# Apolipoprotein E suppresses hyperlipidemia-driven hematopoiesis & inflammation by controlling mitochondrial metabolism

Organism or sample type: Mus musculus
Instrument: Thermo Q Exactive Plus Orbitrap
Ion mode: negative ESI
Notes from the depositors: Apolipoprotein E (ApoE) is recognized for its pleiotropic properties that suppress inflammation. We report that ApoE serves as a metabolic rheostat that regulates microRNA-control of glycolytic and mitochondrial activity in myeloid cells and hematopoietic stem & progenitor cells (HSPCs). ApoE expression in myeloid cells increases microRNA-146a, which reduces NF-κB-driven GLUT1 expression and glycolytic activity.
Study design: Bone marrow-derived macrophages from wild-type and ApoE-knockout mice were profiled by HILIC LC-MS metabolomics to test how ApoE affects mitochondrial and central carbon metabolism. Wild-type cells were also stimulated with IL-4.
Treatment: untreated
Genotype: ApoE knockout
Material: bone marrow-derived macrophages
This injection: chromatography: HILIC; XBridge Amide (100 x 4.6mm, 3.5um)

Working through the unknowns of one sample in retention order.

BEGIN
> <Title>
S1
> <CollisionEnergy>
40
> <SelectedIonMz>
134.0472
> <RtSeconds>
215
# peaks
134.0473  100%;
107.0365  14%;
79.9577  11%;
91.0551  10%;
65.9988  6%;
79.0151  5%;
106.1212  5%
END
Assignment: Ion formula C5H4N5-; adduct and structure open.

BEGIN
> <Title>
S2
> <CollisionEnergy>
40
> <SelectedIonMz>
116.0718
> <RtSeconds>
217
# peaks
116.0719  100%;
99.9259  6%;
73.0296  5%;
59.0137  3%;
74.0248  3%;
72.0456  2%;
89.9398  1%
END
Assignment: Ion formula C5H10NO2-; adduct and structure open.
Assigned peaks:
- 116.0719 C5H10NO2- (precursor)
- 74.0248 C2H4NO2- (loss of C3H6)
- 73.0296 C3H5O2- (loss of C2H5N)
- 72.0456 C3H6NO- (loss of C2H4O)
- 59.0137 C2H3O2- (loss of C3H7N)

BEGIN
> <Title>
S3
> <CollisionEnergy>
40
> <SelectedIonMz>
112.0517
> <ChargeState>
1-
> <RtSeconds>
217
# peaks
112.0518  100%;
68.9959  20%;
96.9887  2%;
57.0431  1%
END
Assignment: Likely formula C4H7N3O ([M-H]-, ion C4H6N3O-).

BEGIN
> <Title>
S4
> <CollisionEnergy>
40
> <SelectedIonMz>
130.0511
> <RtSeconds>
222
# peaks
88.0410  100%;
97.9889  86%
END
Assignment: Ion formula C5H8NO3-; adduct and structure open. A better scan would help confirm this. The spectrum may be mixed.
Assigned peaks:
- 88.0410 C3H6NO2- (loss of C2H2O)

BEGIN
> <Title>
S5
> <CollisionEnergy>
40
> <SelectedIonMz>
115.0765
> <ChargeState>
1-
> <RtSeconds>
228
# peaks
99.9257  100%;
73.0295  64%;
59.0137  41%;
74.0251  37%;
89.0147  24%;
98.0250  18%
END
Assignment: Likely formula C6H12O2 ([M-H]-, ion C6H11O2-). Much of the strong signal is not assigned to this ion.

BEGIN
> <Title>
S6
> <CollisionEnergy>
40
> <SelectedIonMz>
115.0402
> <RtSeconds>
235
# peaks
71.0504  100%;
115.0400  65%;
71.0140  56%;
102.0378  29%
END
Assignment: Likely formula C5H8O3 ([M-H]-, ion C5H7O3-). The spectrum may be mixed.
Assigned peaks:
- 115.0400 C5H7O3- (precursor)
- 71.0504 C4H7O- (loss of CO2)
- 71.0140 C3H3O2- (loss of C2H4O)
Ranked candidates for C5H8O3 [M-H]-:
- 2-hydroxy-2-methylcyclopropane-1-carboxylic acid, CC1(O)CC1C(=O)O: 14%
- 4-hydroxypent-2-enoic acid, CC(O)C=CC(=O)O: 9%
- 3-hydroxy-2-methylidenebutanoic acid, C=C(C(=O)O)C(C)O: 7%
- Levulinic acid, CC(=O)CCC(=O)O: 7%
- something else: 63%

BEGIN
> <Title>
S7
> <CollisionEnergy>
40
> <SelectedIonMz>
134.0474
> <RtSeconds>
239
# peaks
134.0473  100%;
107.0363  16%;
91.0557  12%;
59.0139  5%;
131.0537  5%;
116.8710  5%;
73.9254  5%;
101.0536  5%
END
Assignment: Ion formula C5H4N5-; adduct and structure open.

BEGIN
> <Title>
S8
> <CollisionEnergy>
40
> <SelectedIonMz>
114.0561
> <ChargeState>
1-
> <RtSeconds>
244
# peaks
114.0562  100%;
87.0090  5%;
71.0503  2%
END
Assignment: Tentative composition C5H8NO2-.

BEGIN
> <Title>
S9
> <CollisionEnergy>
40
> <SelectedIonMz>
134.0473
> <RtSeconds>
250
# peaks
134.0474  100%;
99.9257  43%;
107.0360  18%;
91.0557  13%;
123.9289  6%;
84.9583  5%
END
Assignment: Ion formula C5H4N5-; adduct and structure open.

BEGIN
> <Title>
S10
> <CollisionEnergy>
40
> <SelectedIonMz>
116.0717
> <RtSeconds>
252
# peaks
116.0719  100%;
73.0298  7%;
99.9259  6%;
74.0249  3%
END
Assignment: Ion formula C5H10NO2-; adduct and structure open. A better scan would help confirm this.
Assigned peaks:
- 116.0719 C5H10NO2- (precursor)
- 74.0249 C2H4NO2- (loss of C3H6)
- 73.0298 C3H5O2- (loss of C2H5N)

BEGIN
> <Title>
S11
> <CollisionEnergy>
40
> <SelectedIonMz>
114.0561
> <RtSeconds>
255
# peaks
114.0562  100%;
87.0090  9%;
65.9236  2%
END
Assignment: Ion formula C5H8NO2-; adduct and structure open. A better scan would help confirm this.

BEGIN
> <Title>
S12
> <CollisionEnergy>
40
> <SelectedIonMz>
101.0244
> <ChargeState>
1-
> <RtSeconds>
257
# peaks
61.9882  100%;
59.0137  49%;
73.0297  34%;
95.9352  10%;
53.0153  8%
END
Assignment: Ion formula C4H5O3-; adduct and structure open. Much of the strong signal is not assigned to this ion.

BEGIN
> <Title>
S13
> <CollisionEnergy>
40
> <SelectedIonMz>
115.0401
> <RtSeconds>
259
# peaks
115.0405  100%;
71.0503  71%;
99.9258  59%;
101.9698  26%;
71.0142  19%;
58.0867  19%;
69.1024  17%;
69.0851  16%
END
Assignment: Tentatively Levulinic acid, CC(=O)CCC(=O)O or a related isomer (C5H8O3, [M-H]-). The spectrum may be mixed.

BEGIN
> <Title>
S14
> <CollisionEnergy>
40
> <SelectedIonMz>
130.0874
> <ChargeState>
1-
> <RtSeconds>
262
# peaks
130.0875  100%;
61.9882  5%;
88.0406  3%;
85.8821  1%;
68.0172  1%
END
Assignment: Ion formula C6H12NO2-; adduct and structure open.

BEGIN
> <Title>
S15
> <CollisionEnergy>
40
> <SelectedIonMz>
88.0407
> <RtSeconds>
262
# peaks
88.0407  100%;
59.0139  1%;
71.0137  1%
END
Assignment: Tentatively Alanine, CC(N)C(=O)O or a related isomer (C3H7NO2, [M-H]-).
Assigned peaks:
- 88.0407 C3H6NO2- (precursor)
- 71.0137 C3H3O2- (loss of NH3)
- 59.0139 C2H3O2- (loss of CH3N)
Ranked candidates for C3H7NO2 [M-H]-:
- Alanine, CC(N)C(=O)O: 41%
- beta-Alanine, NCCC(=O)O: 6%
- something else: 53%

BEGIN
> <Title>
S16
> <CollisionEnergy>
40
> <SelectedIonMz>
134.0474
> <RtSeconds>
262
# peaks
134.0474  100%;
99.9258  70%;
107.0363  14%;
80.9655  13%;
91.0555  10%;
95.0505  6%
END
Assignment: Tentative composition C5H4N5-.

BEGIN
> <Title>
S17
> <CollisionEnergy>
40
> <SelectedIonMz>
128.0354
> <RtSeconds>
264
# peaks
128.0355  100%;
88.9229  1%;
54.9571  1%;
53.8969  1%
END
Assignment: Ion formula C5H6NO3-; adduct and structure open.

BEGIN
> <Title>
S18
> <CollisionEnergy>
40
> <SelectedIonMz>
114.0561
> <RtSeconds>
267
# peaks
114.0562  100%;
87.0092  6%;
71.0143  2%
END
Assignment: Tentative composition C5H8NO2-. A better scan would help confirm this.

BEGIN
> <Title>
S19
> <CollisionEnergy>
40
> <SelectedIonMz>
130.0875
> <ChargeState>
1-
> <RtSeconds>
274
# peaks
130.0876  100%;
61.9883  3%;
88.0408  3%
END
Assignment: Ion formula C6H12NO2-; adduct and structure open. A better scan would help confirm this.

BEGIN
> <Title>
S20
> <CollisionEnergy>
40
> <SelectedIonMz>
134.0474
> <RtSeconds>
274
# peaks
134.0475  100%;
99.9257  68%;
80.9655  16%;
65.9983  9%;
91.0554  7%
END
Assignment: Tentative composition C5H4N5-.

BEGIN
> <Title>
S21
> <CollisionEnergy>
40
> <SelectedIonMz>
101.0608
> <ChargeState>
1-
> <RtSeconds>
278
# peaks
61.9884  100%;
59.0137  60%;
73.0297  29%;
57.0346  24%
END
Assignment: Ion formula C5H9O2-; adduct and structure open.
Assigned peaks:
- 73.0297 C3H5O2- (loss of C2H4)
- 59.0137 C2H3O2- (loss of C3H6)
- 57.0346 C3H5O- (loss of C2H4O)

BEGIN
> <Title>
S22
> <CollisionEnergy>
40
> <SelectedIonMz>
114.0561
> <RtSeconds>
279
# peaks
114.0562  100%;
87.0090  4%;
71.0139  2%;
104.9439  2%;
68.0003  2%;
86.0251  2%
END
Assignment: Likely formula C5H9NO2 ([M-H]-, ion C5H8NO2-).

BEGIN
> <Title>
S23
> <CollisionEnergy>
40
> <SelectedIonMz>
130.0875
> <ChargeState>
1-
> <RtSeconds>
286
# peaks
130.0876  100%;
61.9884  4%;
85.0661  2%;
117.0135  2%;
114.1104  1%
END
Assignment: Ion formula C6H12NO2-; adduct and structure open.

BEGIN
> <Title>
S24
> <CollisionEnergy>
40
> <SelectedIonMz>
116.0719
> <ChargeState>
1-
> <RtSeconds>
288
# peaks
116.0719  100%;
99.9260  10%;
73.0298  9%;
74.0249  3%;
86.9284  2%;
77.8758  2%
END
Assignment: Ion formula C5H10NO2-; adduct and structure open.

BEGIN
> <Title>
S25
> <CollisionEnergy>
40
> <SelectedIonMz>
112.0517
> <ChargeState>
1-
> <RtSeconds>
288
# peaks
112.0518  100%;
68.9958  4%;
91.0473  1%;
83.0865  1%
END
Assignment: Ion formula C4H6N3O-; adduct and structure open.

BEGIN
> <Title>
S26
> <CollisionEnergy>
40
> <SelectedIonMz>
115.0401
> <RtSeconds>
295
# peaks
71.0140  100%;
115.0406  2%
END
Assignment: Likely formula C5H8O3 ([M-H]-, ion C5H7O3-). The spectrum may be mixed.
Assigned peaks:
- 115.0406 C5H7O3- (precursor)
- 71.0140 C3H3O2- (loss of C2H4O)
Ranked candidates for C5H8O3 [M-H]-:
- 2-Oxopentanoic acid, CCCC(=O)C(=O)O: 30%
- 4-hydroxy-3-methylbut-2-enoic acid, CC(=CC(=O)O)CO: 5%
- Hydroxyethyl acrylate, C=CC(=O)OCCO: 5%
- something else: 60%

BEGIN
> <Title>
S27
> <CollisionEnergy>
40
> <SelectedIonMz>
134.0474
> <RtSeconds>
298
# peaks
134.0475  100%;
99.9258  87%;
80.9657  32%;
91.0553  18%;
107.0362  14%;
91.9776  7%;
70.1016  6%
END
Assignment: Tentative composition C5H4N5-. Much of the strong signal is not assigned to this ion.

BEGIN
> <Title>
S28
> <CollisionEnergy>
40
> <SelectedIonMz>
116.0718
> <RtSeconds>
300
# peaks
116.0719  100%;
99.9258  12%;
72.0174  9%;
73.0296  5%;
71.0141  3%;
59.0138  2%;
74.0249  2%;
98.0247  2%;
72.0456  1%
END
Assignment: Ion formula C5H10NO2-; adduct and structure open.

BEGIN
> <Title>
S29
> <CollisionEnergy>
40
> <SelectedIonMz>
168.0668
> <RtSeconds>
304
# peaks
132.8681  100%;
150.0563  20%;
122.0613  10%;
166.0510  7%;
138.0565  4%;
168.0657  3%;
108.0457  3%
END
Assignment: Ion formula C8H10NO3-; adduct and structure open. Much of the strong signal is not assigned to this ion. The spectrum may be mixed.

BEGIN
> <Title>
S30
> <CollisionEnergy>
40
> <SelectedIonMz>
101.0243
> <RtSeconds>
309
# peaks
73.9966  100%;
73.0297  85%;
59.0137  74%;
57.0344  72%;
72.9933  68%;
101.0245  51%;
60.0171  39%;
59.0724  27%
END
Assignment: Ion formula C4H5O3-; adduct and structure open. The spectrum may be mixed.
Assigned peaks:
- 101.0245 C4H5O3- (precursor)
- 73.0297 C3H5O2- (loss of CO)
- 72.9933 C2HO3- (loss of C2H4)
- 59.0137 C2H3O2- (loss of C2H2O)
- 57.0344 C3H5O- (loss of CO2)

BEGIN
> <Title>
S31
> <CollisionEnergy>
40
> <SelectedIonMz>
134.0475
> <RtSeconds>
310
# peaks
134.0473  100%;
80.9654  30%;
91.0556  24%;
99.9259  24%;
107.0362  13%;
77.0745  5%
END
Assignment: Tentative composition C5H4N5-.

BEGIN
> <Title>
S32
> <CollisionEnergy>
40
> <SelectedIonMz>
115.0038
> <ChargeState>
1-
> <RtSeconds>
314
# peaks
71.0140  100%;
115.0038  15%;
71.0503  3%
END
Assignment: Likely formula C4H4O4 ([M-H]-, ion C4H3O4-).
Assigned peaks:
- 115.0038 C4H3O4- (precursor)
- 71.0140 C3H3O2- (loss of CO2)
Ranked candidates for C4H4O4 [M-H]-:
- Fumaric acid, O=C(O)C=CC(=O)O: 41%
- 3-hydroxy-4-oxobut-2-enoic acid, O=CC(O)=CC(=O)O: 6%
- 2-oxooxetane-3-carboxylic acid, O=C(O)C1COC1=O: 5%
- something else: 48%

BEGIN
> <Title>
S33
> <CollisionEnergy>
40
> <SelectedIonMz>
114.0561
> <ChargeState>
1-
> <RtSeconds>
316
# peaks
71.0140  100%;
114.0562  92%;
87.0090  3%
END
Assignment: Likely formula C5H9NO2 ([M-H]-, ion C5H8NO2-).
Assigned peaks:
- 114.0562 C5H8NO2- (precursor)
- 71.0140 C3H3O2- (loss of C2H5N)

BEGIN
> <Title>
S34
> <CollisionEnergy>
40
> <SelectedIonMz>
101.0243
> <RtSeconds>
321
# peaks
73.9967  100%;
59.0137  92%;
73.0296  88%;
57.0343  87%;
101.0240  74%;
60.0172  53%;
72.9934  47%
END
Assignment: Ion formula C4H5O3-; adduct and structure open. The spectrum may be mixed.
Assigned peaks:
- 101.0240 C4H5O3- (precursor)
- 73.0296 C3H5O2- (loss of CO)
- 72.9934 C2HO3- (loss of C2H4)
- 59.0137 C2H3O2- (loss of C2H2O)
- 57.0343 C3H5O- (loss of CO2)
